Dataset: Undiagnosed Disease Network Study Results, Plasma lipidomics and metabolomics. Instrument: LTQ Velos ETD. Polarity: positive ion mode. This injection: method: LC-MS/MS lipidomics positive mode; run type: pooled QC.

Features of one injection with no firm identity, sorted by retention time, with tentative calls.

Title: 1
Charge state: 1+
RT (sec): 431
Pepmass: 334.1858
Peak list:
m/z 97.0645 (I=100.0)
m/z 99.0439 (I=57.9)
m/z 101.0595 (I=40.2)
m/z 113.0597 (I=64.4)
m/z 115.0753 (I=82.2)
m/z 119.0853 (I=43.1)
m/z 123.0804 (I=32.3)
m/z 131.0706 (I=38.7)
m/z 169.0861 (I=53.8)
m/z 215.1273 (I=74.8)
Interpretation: C15H28NO7+; most likely C15H24O7 as [M+NH4]+. No structure assigned. A better scan would help confirm this.
Peak assignments: 97.0645 = C6H9O+; 99.0439 = C5H7O2+; 101.0595 = C5H9O2+; 113.0597 = C6H9O2+; 115.0753 = C6H11O2+; 119.0853 = C9H11+; 123.0804 = C8H11O+; 131.0706 = C6H11O3+; 169.0861 = C9H13O3+; 215.1273 = C11H19O4+

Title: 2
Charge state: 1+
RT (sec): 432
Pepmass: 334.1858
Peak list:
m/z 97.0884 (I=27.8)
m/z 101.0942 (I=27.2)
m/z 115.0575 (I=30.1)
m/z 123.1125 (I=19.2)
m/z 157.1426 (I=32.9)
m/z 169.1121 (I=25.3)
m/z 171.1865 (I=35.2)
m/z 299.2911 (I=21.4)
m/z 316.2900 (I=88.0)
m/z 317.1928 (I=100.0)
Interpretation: Best ion formula, uncertain: C15H28NO7+. A better scan would help confirm this.

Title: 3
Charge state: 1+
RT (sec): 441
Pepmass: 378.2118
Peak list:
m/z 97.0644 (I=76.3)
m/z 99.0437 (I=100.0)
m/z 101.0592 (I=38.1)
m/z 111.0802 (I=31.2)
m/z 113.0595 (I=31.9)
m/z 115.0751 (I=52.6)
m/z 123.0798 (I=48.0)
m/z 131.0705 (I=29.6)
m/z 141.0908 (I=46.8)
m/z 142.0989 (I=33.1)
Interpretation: Best ion formula, uncertain: C17H32NO8+. This spectrum alone may not be enough to confirm it.
Peak assignments: 97.0644 = C6H9O+; 99.0437 = C5H7O2+; 101.0592 = C5H9O2+; 111.0802 = C7H11O+; 113.0595 = C6H9O2+; 115.0751 = C6H11O2+; 123.0798 = C8H11O+; 131.0705 = C6H11O3+; 141.0908 = C8H13O2+

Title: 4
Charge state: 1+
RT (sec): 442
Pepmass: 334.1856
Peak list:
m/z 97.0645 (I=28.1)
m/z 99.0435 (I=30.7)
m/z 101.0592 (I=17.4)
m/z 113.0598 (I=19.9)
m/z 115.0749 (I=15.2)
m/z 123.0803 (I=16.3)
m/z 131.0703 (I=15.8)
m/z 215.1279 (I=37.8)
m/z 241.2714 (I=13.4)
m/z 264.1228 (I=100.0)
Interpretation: Best ion formula, uncertain: C15H28NO7+.
Peak assignments: 97.0645 = C6H9O+; 99.0435 = C5H7O2+; 101.0592 = C5H9O2+; 113.0598 = C6H9O2+; 115.0749 = C6H11O2+; 123.0803 = C8H11O+; 131.0703 = C6H11O3+; 215.1279 = C11H19O4+; 264.1228 = C14H18NO4+

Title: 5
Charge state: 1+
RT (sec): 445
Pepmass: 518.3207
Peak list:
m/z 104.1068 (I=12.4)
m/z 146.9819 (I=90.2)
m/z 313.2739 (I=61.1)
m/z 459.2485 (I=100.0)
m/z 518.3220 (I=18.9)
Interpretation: Tentatively the lipid LPC 16:0 (C24H50NO7P, [M+Na]+).
Peak assignments: 104.1068 = C5H14NO+; 146.9819 = C2H5NaO4P+; 313.2739 = C19H37O3+; 459.2485 = C21H41NaO7P+; 518.3220 = precursor

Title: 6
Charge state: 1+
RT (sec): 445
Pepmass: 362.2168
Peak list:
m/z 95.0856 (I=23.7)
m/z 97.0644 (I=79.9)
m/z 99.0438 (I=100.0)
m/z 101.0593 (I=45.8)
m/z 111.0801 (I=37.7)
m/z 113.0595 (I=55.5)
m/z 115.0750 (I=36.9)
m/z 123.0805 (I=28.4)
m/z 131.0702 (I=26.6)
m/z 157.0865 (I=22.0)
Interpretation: C17H32NO7+; most likely C17H28O7 as [M+NH4]+. No structure assigned.
Peak assignments: 95.0856 = C7H11+; 97.0644 = C6H9O+; 99.0438 = C5H7O2+; 101.0593 = C5H9O2+; 111.0801 = C7H11O+; 113.0595 = C6H9O2+; 115.0750 = C6H11O2+; 123.0805 = C8H11O+; 131.0702 = C6H11O3+; 157.0865 = C8H13O3+

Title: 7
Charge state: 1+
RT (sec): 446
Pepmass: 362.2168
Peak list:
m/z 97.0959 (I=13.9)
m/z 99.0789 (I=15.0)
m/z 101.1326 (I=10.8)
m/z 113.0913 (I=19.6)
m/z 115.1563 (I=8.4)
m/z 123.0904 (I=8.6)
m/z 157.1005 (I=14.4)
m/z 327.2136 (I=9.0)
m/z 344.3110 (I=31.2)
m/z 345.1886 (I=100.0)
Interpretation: The ion is C17H32NO7+. A better scan would help confirm this.

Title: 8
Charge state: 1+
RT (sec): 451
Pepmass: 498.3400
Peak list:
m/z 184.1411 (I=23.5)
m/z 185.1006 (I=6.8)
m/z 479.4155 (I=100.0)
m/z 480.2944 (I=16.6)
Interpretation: Best ion formula, uncertain: C27H48NO7+. A better scan would help confirm this. Much of the strong signal is not assigned to this ion.

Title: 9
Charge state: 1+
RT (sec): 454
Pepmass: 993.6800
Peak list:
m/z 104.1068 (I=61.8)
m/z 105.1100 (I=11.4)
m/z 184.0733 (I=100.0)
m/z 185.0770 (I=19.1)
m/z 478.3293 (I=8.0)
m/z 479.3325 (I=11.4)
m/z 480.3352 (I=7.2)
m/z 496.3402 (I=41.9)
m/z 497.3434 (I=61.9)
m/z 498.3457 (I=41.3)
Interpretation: Best ion formula, uncertain: C48H101N2O14P2+. What was isolated is the M+2 isotope of that ion.

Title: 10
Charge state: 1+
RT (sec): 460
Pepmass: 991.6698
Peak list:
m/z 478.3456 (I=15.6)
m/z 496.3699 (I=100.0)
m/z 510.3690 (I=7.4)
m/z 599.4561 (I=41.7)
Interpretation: The ion is C48H101N2O14P2+. A better scan would help confirm this.
Peak assignments: 510.3690 = C29H53NO4P+; 599.4561 = C31H69O6P2+

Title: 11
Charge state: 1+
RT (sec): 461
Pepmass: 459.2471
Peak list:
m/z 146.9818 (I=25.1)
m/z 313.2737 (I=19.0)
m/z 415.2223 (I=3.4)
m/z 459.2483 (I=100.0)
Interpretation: [M+Na]+ of C21H41O7P; a weak lead is C=COP(=O)(O)OCC(O)COC(=O)CCCCCCCCCCCCCCC or something close to it. Likely class: Glycerophospholipids.
Peak assignments: 146.9818 = C2H5NaO4P+; 313.2737 = C19H37O3+; 415.2223 = C19H37NaO6P+; 459.2483 = precursor
Possible structures for C21H41O7P [M+Na]+ (probability): 0.25 C=COP(=O)(O)OCC(O)COC(=O)CCCCCCCCCCCCCCC; 0.10 CCCCCCCCCCCCCCCC(=O)OCC(O)COP1(=O)OCCO1 (in silico); 0.65 none of these

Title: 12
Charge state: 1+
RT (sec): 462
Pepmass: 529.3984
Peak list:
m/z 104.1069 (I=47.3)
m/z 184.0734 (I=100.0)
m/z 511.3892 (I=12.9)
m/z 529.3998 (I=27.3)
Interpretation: Ranked ion formulas (unconfirmed): C32H53N2O4+ 0.83. If right, neutral C32H52N2O4, [M+H]+. Under C32H53N2O4+: assigned ions: 511.3892 C32H51N2O3+, 104.1069 C5H14NO+. Mass differences fit H2O to 511.3892.

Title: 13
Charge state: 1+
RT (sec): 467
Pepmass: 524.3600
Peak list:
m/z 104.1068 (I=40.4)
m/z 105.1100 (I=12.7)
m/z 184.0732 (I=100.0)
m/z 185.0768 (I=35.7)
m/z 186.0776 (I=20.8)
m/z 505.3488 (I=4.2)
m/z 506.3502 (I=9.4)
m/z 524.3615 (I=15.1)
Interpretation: Best ion formula, uncertain: C26H53NO7P+. What was isolated is the M+2 isotope of that ion.

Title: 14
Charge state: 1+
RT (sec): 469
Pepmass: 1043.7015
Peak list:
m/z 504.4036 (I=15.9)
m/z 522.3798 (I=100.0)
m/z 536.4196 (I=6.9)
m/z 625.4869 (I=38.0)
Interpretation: Best ion formula, uncertain: C52H105N2O14P2+. A better scan would help confirm this. Much of the strong signal is not assigned to this ion.

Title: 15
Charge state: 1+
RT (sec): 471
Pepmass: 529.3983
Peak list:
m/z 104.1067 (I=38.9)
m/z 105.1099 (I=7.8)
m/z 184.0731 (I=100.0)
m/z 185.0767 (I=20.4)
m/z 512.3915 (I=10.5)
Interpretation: Ranked ion formulas (unconfirmed): C32H53N2O4+ 0.63; C25H58N2O7P+ 0.14. By mass alone: 104.1067 C5H14NO+. Often a marker: 104.1067 (choline); isomers are possible.
